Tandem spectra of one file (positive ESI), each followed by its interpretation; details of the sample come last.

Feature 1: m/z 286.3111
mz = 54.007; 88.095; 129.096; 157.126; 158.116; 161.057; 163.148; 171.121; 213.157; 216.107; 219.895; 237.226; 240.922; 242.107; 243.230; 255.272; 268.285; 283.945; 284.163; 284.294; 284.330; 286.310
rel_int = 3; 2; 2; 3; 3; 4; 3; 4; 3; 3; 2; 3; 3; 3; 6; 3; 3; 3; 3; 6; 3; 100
Tentative composition C18H40NO+. This scan alone may not settle the call. tR 8.2 min.

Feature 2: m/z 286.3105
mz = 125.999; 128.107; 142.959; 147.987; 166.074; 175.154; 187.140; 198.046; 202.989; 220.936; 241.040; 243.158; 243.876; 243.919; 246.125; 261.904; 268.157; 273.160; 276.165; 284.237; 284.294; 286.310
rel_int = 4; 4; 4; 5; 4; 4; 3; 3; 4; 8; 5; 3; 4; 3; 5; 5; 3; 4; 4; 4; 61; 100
Tentative composition C18H40NO+. tR 8.8 min.

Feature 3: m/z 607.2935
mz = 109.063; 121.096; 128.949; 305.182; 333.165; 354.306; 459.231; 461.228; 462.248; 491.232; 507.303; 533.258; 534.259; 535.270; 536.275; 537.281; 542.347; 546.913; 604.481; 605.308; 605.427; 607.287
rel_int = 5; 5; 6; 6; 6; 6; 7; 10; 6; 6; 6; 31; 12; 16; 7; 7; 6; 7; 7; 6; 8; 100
assignment = -; C4H13N2O2+; -; -; C26H21+; -; -; -; C31H32N3O+; -; C34H39N2O2+ (C2N2O3 lost); C33H33N4O3+ (C3H6O2 lost); -; C33H35N4O3+ (C3H4O2 lost); -; -; -; -; -; -; -; C36H39N4O5+ precursor
Tentative composition C36H39N4O5+. Another ion of the same compound would help confirm this. tR 8.9 min.

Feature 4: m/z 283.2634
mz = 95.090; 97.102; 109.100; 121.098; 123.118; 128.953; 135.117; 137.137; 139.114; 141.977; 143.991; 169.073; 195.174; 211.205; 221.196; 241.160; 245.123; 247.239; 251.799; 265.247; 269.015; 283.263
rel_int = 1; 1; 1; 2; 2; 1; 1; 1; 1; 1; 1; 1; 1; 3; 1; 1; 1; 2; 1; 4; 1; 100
The ion is C18H35O2+. This scan alone may not settle the call. tR 6.5 min.

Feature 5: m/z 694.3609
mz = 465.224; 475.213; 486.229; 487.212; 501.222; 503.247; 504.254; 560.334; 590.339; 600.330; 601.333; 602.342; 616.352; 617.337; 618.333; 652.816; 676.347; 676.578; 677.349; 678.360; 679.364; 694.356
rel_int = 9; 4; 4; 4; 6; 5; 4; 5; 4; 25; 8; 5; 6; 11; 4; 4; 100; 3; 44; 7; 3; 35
assignment = -; -; -; -; -; -; -; -; -; -; -; -; -; -; -; -; C40H46N5O5+ (H2O lost); -; -; -; -; C40H48N5O6+ precursor
Ion C40H48N5O6+, likely [M+H]+ of C40H47N5O6; structure open. tR 9.1 min.

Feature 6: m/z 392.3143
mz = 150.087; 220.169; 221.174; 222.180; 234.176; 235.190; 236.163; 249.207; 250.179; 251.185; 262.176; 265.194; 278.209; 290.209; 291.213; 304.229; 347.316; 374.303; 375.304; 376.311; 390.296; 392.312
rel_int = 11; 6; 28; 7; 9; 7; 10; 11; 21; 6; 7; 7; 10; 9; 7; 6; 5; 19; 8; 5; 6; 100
Tentative composition C24H42NO3+. This scan alone may not settle the call. tR 7.3 min.

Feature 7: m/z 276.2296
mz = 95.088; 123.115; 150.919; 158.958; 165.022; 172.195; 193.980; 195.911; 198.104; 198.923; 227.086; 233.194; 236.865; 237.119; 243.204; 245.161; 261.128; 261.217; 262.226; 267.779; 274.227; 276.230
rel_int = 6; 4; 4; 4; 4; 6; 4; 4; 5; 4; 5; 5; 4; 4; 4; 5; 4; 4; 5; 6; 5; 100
Tentative composition C16H31NNaO+. Another ion of the same compound would help confirm this. tR 6.7 min.

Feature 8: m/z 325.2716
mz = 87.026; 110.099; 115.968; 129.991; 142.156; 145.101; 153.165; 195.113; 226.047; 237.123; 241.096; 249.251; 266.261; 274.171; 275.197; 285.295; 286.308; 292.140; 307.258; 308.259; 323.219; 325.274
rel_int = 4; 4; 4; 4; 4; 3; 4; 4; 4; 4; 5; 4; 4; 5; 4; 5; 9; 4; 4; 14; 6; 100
Tentative composition C20H37O3+. Possibly formed in the source. tR 7.4 min.

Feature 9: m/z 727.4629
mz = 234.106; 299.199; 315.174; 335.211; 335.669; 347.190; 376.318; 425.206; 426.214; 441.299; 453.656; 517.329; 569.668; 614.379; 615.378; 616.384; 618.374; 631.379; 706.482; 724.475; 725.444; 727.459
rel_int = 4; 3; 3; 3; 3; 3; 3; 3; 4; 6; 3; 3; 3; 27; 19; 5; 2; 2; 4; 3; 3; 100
Ion C38H64N4NaO8+, likely [M+Na]+ of C38H64N4O8; structure open. Likely class: Peptidomimetics. This scan alone may not settle the call. tR 7.2 min.

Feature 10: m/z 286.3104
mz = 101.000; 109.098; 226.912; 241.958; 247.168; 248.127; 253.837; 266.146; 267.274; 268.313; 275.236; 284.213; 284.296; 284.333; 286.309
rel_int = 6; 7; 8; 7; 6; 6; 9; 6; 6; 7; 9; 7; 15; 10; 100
The ion is C18H40NO+. This scan alone may not settle the call. tR 7.7 min.

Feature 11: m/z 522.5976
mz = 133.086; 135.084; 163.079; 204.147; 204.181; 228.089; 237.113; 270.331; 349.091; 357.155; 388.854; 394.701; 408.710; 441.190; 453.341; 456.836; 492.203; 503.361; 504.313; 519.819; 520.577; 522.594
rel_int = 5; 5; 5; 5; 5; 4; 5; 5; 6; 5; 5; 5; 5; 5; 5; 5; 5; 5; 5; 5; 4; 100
Tentative composition C36H76N+. This scan alone may not settle the call. tR 8.8 min.

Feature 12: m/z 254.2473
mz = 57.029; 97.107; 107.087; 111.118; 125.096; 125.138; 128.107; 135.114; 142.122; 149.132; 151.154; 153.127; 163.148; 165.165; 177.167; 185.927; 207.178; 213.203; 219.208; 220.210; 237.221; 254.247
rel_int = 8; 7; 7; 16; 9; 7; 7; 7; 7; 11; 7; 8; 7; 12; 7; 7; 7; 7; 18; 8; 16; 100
Tentative composition C16H32NO+. tR 6.6 min.

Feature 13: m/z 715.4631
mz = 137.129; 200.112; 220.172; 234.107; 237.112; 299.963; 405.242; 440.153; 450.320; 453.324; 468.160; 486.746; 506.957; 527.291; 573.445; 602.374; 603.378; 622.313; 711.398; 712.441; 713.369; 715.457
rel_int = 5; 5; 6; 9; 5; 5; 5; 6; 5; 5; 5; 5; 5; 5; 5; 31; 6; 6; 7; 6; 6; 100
Ion C37H64N4NaO8+, likely [M+Na]+ of C37H64N4O8; structure open. This scan alone may not settle the call. tR 7.3 min.
Chance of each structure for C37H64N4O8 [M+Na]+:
- CCCCCCC1OC(=O)C(C(C)C)N(C)C(=O)C2CCCN2C(=O)C(C(C)C)OC(=O)C(C(C)C)N(C)C(=O)C(C(C)C)NC(=O)C1C (in silico) (0.05)
- Veraguamide I, (rel)-, CCCCCC1OC(=O)C(C(C)C)N(C)C(=O)C2CCCN2C(=O)C(C(C)CC)OC(=O)C(C(C)C)N(C)C(=O)C(C(C)C)N=C(O)C1C (0.05)
- CCCCCC1OC(=O)C(C(C)C)N(C)C(=O)C2CCCN2C(=O)C(C(C)C)OC(=O)C(C(C)CC)N(C)C(=O)C(C(C)C)NC(=O)C1C (in silico) (0.04)
- not listed (0.86)

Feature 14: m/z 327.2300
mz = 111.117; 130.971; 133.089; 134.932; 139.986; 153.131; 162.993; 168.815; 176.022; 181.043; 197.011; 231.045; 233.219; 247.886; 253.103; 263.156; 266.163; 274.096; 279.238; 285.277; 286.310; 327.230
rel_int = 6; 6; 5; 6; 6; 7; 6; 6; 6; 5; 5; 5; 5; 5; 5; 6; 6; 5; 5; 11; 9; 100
Tentative composition C20H32NaO2+. Another ion of the same compound would help confirm this. tR 8.1 min.

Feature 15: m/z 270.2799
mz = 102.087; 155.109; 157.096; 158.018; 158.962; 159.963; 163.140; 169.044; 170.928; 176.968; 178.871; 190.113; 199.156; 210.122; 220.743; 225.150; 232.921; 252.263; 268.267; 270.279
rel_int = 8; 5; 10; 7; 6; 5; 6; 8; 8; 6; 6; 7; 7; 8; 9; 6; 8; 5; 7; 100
Tentative composition C17H36NO+. This scan alone may not settle the call. tR 8.1 min.

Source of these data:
Sample origin: Cyanobacteria
Instrument: maXis
Preparation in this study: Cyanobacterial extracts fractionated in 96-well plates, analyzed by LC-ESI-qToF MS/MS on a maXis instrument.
Sample: method: LC-ESI-qToF MS/MS, maXis
Dataset: Cyanobacteria
